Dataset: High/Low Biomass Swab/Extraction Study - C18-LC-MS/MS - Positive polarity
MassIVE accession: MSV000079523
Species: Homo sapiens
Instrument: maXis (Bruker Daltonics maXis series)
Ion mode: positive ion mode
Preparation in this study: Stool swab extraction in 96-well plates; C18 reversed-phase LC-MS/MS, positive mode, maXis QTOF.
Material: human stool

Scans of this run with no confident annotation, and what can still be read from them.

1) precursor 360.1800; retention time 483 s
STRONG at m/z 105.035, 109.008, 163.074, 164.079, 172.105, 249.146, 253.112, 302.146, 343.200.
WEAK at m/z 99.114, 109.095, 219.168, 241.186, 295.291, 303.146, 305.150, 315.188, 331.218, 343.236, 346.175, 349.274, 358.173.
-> Ion formula probably C20H26NO5+. This scan alone may not settle the call. Some main peaks are unassigned, so the spectrum may be mixed.

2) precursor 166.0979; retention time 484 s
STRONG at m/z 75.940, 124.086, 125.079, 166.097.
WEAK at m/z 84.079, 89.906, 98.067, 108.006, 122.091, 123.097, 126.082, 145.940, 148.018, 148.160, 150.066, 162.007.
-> Ion formula probably C8H12N3O+. This scan alone may not settle the call.

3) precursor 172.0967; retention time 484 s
STRONG at m/z 87.043 [C4H7O2+], 155.108, 172.096 [C8H14NO3+ precursor].
-> Ion formula probably C8H14NO3+. This scan alone may not settle the call.

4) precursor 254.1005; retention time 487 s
STRONG at m/z 172.096 [C8H14NO3+], 254.101 [C10H17NNaO5+ precursor].
WEAK at m/z 87.044 [C4H7O2+], 95.082, 101.061 [C5H9O2+], 111.018, 111.117 [C8H15+], 113.083, 135.119, 139.072 [C6H12NaO2+], 165.979, 172.129, 173.103, 186.116, 189.151, 194.085, 195.085, 197.086, 209.118, 217.196, 233.938, 239.149.
-> Likely formula C10H17NO5 ([M+Na]+, ion C10H17NNaO5+). This scan alone may not settle the call.
Chance of each structure for C10H17NO5 [M+Na]+: 2-[acetyl(2-acetyloxyethyl)amino]ethyl acetate, CC(=O)OCCN(CCOC(C)=O)C(C)=O 0.39; none of these 0.61

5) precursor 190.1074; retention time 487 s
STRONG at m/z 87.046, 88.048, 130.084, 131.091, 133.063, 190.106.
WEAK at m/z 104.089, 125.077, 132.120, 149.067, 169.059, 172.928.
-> Composition C8H16NO4+; not identified further. This scan alone may not settle the call. Some main peaks are unassigned, so the spectrum may be mixed.

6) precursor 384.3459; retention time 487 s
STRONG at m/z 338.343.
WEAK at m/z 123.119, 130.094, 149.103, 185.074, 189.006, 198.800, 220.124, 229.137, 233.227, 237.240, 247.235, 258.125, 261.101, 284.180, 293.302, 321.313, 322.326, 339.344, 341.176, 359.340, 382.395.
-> Composition C23H46NO3+; not identified further. This scan alone may not settle the call.

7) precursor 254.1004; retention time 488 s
STRONG at m/z 172.098 [C8H14NO3+], 254.099 [C10H17NNaO5+ precursor].
WEAK at m/z 85.101 [C6H13+], 87.043, 88.046, 93.049, 95.084, 99.116 [C7H15+], 125.848, 171.113, 172.126, 172.800, 173.100, 174.098, 186.111, 194.081 [C10H12NO3+], 195.106, 210.215, 219.055, 230.956, 237.222, 249.171.
-> Likely formula C10H17NO5 ([M+Na]+, ion C10H17NNaO5+). This scan alone may not settle the call.
Chance of each structure for C10H17NO5 [M+Na]+: 2-[acetyl(2-acetyloxyethyl)amino]ethyl acetate, CC(=O)OCCN(CCOC(C)=O)C(C)=O 0.43; none of these 0.57

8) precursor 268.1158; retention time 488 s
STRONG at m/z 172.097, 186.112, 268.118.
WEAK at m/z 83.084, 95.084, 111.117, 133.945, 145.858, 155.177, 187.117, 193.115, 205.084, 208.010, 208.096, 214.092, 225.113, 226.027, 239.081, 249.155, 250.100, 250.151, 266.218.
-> Precursor loses C2H4O2 to 208.096. By mass alone: 111.117 C8H15+, 83.084 C6H11+.

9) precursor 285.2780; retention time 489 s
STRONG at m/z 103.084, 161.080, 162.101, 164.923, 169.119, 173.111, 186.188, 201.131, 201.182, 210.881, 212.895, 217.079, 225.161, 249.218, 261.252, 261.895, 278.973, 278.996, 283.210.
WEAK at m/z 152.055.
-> Ion formula probably C18H37O2+. This scan alone may not settle the call. Some main peaks are unassigned, so the spectrum may be mixed.

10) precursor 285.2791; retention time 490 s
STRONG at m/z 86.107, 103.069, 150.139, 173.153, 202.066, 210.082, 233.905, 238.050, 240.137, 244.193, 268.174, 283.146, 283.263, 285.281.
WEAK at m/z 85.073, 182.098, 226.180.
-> Ion formula probably C18H37O2+. This scan alone may not settle the call.

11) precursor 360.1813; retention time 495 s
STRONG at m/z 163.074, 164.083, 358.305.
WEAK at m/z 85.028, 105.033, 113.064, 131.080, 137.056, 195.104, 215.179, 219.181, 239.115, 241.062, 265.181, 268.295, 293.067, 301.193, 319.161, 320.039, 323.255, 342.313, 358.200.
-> Ion formula probably C20H26NO5+.

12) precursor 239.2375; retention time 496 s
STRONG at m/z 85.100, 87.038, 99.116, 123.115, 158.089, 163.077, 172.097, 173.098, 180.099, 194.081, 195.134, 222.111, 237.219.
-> Ion formula probably C16H31O+. This scan alone may not settle the call. Some main peaks are unassigned, so the spectrum may be mixed.

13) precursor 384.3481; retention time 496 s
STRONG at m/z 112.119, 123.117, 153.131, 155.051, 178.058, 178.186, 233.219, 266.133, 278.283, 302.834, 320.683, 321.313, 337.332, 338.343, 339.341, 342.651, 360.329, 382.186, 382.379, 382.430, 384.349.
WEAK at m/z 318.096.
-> Ion formula probably C23H46NO3+. Some main peaks are unassigned, so the spectrum may be mixed.

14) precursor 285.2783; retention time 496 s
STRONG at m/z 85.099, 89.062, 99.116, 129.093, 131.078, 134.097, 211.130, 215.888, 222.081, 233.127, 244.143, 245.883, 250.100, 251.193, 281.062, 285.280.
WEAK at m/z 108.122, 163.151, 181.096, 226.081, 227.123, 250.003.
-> Ion formula probably C18H37O2+. This scan alone may not settle the call. Some main peaks are unassigned, so the spectrum may be mixed.

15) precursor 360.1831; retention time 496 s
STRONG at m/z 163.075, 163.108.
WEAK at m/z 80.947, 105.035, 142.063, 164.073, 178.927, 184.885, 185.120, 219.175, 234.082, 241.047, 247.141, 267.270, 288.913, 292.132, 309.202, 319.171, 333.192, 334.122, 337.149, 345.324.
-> Ion formula probably C20H26NO5+. This scan alone may not settle the call.
